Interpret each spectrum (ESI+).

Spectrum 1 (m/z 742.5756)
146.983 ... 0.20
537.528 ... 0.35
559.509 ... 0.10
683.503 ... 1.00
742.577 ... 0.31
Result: Likely formula C40H82NO7P ([M+Na]+, ion C40H82NNaO7P+). Confidence 0.95. RT = 1299 s.
Annotated peaks: 742.577 C40H82NNaO7P+ precursor; 683.503 C37H73NaO7P+ loss of C3H9N; 559.509 C35H68NaO3+ loss of C5H14NO4P; 537.528 C35H69O3+; 146.983 C2H5NaO4P+

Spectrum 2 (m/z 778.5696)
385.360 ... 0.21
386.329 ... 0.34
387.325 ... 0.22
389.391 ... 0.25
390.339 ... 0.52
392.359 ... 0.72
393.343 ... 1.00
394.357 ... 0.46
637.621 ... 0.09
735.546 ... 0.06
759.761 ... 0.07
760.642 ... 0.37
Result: Best ion formula, uncertain: C45H79NO7P+. The selected precursor is its M+2 isotope peak. RT = 1301 s

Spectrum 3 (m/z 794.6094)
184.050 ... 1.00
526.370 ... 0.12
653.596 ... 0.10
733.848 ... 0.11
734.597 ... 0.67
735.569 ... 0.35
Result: Best ion formula, uncertain: C46H85NO7P+. A better scan would help confirm this. RT = 1303 s

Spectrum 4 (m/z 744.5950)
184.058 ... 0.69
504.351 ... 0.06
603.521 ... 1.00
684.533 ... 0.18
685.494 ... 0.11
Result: Best ion formula, uncertain: C42H83NO7P+. A better scan would help confirm this. RT = 1306 s

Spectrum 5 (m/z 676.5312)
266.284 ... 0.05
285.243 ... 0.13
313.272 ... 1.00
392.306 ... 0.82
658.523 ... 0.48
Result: Composition C37H75NO7P+; not identified further. RT = 1310 s

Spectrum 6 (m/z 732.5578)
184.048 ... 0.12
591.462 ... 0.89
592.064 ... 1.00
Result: Composition C40H79NO8P+; not identified further. A better scan would help confirm this. RT = 1310 s

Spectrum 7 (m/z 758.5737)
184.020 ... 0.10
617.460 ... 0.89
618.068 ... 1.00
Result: Best ion formula, uncertain: C42H81NO8P+. A better scan would help confirm this. Some main peaks are unassigned, so the spectrum may be mixed. RT = 1313 s

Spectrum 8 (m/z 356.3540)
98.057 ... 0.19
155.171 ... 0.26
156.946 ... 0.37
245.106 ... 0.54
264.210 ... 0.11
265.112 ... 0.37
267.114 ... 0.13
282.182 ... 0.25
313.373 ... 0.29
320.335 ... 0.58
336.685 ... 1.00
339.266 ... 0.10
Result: Best ion formula, uncertain: C22H46NO2+. Some main peaks are unassigned, so the spectrum may be mixed. RT = 1314 s

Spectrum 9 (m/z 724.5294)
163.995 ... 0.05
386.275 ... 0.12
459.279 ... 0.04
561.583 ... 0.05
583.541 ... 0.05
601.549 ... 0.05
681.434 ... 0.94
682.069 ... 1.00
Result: Composition C39H76NNaO7P+; not identified further. A better scan would help confirm this. Some main peaks are unassigned, so the spectrum may be mixed. RT = 1315 s

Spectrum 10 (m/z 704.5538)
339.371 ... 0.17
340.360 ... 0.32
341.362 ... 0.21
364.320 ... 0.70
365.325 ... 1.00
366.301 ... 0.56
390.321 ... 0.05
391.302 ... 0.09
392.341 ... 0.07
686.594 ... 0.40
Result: Best ion formula, uncertain: C39H77NO7P+. The selected precursor is its M+2 isotope peak. RT = 1315 s

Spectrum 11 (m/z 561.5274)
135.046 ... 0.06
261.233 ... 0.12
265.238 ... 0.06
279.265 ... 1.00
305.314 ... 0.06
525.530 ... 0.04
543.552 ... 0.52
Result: Best ion formula, uncertain: C37H69O3+. A better scan would help confirm this. Some main peaks are unassigned, so the spectrum may be mixed. RT = 1316 s

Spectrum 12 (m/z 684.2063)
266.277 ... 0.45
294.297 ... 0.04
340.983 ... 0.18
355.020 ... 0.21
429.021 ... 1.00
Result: Likely siloxane background ion. A better scan would help confirm this. Confidence 0.93. RT = 1318 s

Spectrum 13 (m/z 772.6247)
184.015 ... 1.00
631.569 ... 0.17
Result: Best ion formula, uncertain: C44H87NO7P+. A better scan would help confirm this. Confidence 0.75. RT = 1322 s.
Annotated peaks: 631.569 C41H75O4+ loss of C3H12NO3P

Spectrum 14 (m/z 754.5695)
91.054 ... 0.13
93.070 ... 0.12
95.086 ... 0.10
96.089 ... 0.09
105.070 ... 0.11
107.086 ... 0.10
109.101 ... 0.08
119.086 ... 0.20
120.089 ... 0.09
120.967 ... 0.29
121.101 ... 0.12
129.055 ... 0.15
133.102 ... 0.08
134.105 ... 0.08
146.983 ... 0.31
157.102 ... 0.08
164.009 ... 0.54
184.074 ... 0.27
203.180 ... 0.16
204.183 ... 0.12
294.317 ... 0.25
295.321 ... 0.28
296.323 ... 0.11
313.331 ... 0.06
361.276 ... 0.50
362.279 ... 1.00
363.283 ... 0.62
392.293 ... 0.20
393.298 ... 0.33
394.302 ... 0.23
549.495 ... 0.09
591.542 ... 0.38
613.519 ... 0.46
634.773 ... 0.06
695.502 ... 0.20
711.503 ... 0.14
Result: Small ions: 157.102 C12H13+, 133.102 C10H13+, 129.055 C6H9O3+, 119.086 C9H11+, 107.086 C8H11+, 105.070 C8H9+, 95.086 C7H11+, 93.070 C7H9+. RT = 1326 s

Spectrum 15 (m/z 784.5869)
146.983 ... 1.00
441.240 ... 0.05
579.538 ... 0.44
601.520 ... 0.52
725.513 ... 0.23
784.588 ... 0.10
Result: Best ion formula, uncertain: C42H84NNaO8P+. Confidence 0.63. RT = 1329 s.
Annotated peaks: 784.588 C42H84NNaO8P+ precursor; 725.513 C39H75NaO8P+ loss of C3H9N; 601.520 C37H70NaO4+ loss of C5H14NO4P; 579.538 C37H71O4+; 441.240 C21H39NaO6P+; 146.983 C2H5NaO4P+

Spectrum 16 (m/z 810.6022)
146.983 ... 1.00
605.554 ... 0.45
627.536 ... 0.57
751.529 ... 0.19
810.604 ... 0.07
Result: Composition C44H86NNaO8P+; not identified further. A better scan would help confirm this. Confidence 0.92. RT = 1330 s.
Annotated peaks: 810.604 C44H86NNaO8P+ precursor; 751.529 C41H77NaO8P+ loss of C3H9N; 627.536 C39H72NaO4+ loss of C5H14NO4P; 605.554 C39H73O4+; 146.983 C2H5NaO4P+

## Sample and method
Sample origin: Homo sapiens
Mass spectrometer: LTQ Orbitrap Velos
Strain: HEK293T
Treatment: viral protein orf7b plasmid
Time: 48 h
Material: cells
Data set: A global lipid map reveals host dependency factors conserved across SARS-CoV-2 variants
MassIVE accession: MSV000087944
